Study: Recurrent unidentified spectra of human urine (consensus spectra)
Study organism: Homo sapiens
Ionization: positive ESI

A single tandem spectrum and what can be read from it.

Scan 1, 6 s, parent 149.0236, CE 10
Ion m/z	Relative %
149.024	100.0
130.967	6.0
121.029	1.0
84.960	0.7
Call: Composition C8H5O3+; not identified further. May be an in-source fragment.
